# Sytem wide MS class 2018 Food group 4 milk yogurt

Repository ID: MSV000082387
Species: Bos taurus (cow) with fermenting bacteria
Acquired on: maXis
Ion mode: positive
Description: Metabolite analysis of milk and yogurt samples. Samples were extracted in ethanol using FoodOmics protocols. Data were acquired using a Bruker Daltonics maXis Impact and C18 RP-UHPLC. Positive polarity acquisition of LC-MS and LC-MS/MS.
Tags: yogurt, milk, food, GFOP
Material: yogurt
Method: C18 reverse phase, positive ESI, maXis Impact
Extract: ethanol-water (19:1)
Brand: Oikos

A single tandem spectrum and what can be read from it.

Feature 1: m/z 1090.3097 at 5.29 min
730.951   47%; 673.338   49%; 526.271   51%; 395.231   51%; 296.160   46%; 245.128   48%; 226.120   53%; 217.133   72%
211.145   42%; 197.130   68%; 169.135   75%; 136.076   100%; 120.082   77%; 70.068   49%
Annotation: Low-mass fragments fit 169.135 C9H17N2O+, 136.076 C8H10NO+, 120.082 C8H10N+. Commonly read as 136.076 (tyrosine immonium), 120.082 (phenylalanine immonium), though other structures fit.
